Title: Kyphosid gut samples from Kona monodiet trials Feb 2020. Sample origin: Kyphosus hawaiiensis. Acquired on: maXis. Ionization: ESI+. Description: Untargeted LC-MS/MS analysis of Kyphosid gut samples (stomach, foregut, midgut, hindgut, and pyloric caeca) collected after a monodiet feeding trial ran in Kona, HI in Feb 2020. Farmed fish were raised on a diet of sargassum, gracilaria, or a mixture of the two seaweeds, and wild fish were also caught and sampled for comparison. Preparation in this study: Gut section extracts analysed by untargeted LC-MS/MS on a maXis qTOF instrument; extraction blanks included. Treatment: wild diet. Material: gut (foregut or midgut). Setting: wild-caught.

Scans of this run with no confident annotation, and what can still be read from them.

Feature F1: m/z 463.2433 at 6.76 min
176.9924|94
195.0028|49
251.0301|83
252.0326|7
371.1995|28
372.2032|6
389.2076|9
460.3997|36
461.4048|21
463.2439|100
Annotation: Tentatively the lipid LPG O-14:1 (C20H41O8P, [M+Na]+).

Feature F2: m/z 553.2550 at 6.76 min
176.9930|48
195.0035|90
269.0414|13
359.2588|15 C23H35O3+ loss of C3H8NaO6P
399.2503|11
461.2061|16
462.2101|5
479.2183|9
535.2441|7 C26H41NaO8P+ loss of H2O
553.2526|100 precursor
Annotation: Probably LPG 20:5, C26H43O9P, as [M+Na]+.

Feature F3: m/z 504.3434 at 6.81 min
86.0955|4 C5H12N+
104.1064|22 C5H14NO+
146.9820|9 C2H5NaO4P+
401.2474|2
443.2553|10
444.2585|3
445.2700|100 C21H43NaO6P+ loss of C3H9N
446.2729|25
447.2741|3
504.3422|12 precursor
Annotation: Tentatively the lipid LPC O-16:0 (C24H52NO6P, [M+Na]+).

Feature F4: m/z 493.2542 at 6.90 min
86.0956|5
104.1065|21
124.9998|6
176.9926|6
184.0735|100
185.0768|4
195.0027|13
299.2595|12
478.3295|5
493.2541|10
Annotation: Fragments with one fitting formula: 104.1065 C5H14NO+, 86.0956 C5H12N+. Often a marker: 104.1065 (choline); isomers are possible.

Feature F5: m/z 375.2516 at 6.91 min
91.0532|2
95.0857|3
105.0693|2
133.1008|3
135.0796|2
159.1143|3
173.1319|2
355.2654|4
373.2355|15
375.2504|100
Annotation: Best ion formula, uncertain: C21H36NaO4+. This scan alone may not settle the call.

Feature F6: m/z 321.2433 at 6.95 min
95.0849|13 C7H11+
119.0850|14 C9H11+
133.1006|13 C10H13+ loss of C10H20O3
135.0805|25 C9H11O+ loss of C11H22O2
147.1165|12 C11H15+ loss of C9H18O3
149.0961|11 C10H13O+ loss of C10H20O2
151.1117|100 C10H15O+ loss of C10H18O2
152.1157|11
303.2331|13
321.2424|85 precursor
Annotation: [M+H]+ of C20H32O3; a weak lead is 12,15-Epoxy-13,14-dimethyloctadeca-12,14,16-trienoic acid, CC=Cc1oc(CCCCCCCCCCC(=O)O)c(C)c1C or something close to it.
Possible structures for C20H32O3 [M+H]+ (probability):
0.62 12,15-Epoxy-13,14-dimethyloctadeca-12,14,16-trienoic acid, CC=Cc1oc(CCCCCCCCCCC(=O)O)c(C)c1C
0.11 6-Oxocativic acid, CC1=CC(=O)C2C(C)(C)CCCC2(C)C1CCC(C)CC(=O)O
0.27 other

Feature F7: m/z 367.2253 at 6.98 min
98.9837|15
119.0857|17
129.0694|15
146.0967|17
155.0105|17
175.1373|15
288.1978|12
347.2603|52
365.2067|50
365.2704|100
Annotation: Best ion formula, uncertain: C22H32NaO3+. This scan alone may not settle the call. Some main peaks are unassigned, so the spectrum may be mixed.

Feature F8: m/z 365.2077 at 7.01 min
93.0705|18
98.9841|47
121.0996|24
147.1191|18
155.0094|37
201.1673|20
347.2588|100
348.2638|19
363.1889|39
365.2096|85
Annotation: Fragments with one fitting formula: 93.0705 C7H9+.
